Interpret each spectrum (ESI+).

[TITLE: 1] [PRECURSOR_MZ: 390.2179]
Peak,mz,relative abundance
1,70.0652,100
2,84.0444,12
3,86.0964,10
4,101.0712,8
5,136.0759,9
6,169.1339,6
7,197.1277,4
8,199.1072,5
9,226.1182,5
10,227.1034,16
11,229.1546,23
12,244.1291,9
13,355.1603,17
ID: Low-mass fragments fit 169.1339 C9H17N2O+, 136.0759 C8H10NO+, 101.0712 C4H9N2O+, 86.0964 C5H12N+, 84.0444 C4H6NO+, 70.0652 C4H8N+. It comes off at 9.3 min.

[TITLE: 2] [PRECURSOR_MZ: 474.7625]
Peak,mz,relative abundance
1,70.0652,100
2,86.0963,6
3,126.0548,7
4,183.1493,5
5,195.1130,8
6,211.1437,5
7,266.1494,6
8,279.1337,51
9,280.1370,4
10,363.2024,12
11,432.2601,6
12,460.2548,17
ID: Low-mass fragments fit 126.0548 C6H8NO2+, 86.0963 C5H12N+, 70.0652 C4H8N+. It comes off at 9.3 min.

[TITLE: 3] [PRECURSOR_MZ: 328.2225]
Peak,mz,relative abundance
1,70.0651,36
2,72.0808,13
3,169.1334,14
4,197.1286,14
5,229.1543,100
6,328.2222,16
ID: Tentatively Diprotin B, CC(C)CC(NC(=O)C1CCCN1C(=O)C(N)C(C)C)C(=O)O or a related isomer (C16H29N3O4, [M+H]+). Likely class: Carboxylic acids and derivatives. Estimated probability 0.52. It comes off at 9.1 min.
Structure candidates for C16H29N3O4 [M+H]+, most likely first: Diprotin B, CC(C)CC(NC(=O)C1CCCN1C(=O)C(N)C(C)C)C(=O)O, p=30%; CCC(C)C(NC(=O)C1CCCN1C(=O)C(N)C(C)C)C(=O)O, p=11%; not listed, p=59%
Fragment ions: 70.0651: C4H8N+; 72.0808: C4H10N+; 169.1334: C9H17N2O+; 197.1286: C10H17N2O2+; 229.1543: C11H21N2O3+ (loss of C5H9NO); 328.2222: precursor

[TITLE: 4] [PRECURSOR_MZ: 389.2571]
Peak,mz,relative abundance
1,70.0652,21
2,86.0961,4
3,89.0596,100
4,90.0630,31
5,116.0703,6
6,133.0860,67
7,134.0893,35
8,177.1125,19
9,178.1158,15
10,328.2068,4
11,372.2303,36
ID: The ion is C16H38NO9+. The selected precursor is its M+1 isotope peak. Estimated probability 0.94. It comes off at 9.1 min.

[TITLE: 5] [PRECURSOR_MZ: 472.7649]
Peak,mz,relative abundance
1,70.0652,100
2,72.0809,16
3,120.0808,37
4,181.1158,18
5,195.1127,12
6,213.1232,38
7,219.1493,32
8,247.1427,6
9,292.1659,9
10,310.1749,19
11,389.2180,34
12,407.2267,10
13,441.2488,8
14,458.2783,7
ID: Low-mass fragments fit 120.0808 C8H10N+, 72.0809 C4H10N+, 70.0652 C4H8N+. It comes off at 9.4 min.

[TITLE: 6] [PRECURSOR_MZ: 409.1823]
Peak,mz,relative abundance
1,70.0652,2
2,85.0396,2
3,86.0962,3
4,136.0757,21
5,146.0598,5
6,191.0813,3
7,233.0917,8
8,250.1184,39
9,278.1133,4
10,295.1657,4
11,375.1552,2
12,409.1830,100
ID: Tentative composition C19H30NaO8+. The call may need more than this one scan. Estimated probability 0.53. It comes off at 9.1 min.
Fragment ions: 278.1133: C13H19NaO5+•; 409.1830: precursor

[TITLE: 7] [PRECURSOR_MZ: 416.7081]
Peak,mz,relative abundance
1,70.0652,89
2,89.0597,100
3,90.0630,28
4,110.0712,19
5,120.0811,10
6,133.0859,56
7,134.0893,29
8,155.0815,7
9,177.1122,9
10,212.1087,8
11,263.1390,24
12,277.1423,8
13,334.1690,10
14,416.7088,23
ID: Low-mass fragments fit 155.0815 C7H11N2O2+, 133.0859 C6H13O3+, 120.0811 C8H10N+, 110.0712 C5H8N3+, 89.0597 C4H9O2+, 70.0652 C4H8N+. It comes off at 9.4 min.

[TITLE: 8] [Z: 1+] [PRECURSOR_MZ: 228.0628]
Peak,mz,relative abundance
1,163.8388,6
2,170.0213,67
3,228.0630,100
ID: Tentative composition C11H11NNaO3+. This ion alone may not settle the call. Estimated probability 0.83. It comes off at 9.2 min.
Fragment ions: 170.0213: C8H5NNaO2+ (loss of C3H6O); 228.0630: precursor

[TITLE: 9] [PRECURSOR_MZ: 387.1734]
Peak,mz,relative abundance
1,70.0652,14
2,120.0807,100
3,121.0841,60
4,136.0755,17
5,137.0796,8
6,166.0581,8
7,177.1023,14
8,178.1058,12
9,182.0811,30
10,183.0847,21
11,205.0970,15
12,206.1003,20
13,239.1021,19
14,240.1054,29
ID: Low-mass fragments fit 136.0755 C8H10NO+, 120.0807 C8H10N+, 70.0652 C4H8N+. It comes off at 9.1 min.

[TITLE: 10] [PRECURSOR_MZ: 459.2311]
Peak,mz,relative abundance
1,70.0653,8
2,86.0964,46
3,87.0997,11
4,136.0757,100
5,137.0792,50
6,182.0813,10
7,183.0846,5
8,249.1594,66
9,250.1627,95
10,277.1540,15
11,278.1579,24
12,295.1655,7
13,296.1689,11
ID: Tentatively Tyr-Tyr-Leu, CC(C)CC(NC(=O)C(Cc1ccc(O)cc1)NC(=O)C(N)Cc1ccc(O)cc1)C(=O)O or a related isomer (C24H31N3O6, [M+H]+). Likely class: Polypeptides. The selected precursor is its M+1 isotope peak. Estimated probability 0.52. It comes off at 9.4 min.

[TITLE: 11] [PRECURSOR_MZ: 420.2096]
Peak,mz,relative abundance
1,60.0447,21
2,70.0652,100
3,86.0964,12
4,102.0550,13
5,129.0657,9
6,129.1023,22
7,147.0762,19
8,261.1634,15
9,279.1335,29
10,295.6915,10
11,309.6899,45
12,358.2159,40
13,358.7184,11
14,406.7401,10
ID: Low-mass fragments fit 147.0762 C5H11N2O3+, 129.1023 C6H13N2O+, 129.0657 C5H9N2O2+, 102.0550 C4H8NO2+, 86.0964 C5H12N+, 70.0652 C4H8N+, 60.0447 C2H6NO+. It comes off at 9.1 min.

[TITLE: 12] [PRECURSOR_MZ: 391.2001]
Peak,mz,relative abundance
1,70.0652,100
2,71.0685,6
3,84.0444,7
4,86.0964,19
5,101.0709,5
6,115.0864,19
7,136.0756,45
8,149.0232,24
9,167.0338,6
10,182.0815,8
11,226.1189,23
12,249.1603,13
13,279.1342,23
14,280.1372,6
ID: Low-mass fragments fit 136.0756 C8H10NO+, 115.0864 C5H11N2O+, 86.0964 C5H12N+, 84.0444 C4H6NO+, 70.0652 C4H8N+. Candidate ion formulas, none certain: C16H31N4O5S+, score 0.17. It comes off at 9.4 min.

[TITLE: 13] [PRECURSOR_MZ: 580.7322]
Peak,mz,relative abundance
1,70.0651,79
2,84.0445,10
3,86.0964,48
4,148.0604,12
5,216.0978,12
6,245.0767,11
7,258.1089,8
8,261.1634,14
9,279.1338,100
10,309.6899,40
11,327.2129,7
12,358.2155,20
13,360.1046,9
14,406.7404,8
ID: Low-mass fragments fit 148.0604 C5H10NO4+, 86.0964 C5H12N+, 84.0445 C4H6NO+, 70.0651 C4H8N+. It comes off at 9.1 min.

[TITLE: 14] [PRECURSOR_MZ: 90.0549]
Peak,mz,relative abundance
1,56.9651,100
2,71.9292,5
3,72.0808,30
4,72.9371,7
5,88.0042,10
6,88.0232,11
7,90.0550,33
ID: The ion is C3H8NO2+. Some main peaks are unassigned, so the spectrum may be mixed. It comes off at 9.5 min.

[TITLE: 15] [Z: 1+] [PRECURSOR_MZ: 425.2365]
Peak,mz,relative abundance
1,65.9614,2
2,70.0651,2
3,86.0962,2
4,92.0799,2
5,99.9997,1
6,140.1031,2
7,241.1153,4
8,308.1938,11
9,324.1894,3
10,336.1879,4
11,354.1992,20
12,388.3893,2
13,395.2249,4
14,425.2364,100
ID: Likely formula C18H34N4O6 ([M+Na]+, ion C18H34N4NaO6+). Estimated probability 0.90. It comes off at 9.3 min.
Fragment ions: 70.0651: C4H8N+; 86.0962: C5H12N+; 99.9997: CH3NNaO3+; 241.1153: C9H18N2NaO4+; 308.1938: C14H27N3NaO3+; 324.1894: C14H27N3NaO4+; 354.1992: C15H29N3NaO5+ (loss of C3H5NO); 425.2364: precursor

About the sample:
Source: Homo sapiens
Material: saliva
Method: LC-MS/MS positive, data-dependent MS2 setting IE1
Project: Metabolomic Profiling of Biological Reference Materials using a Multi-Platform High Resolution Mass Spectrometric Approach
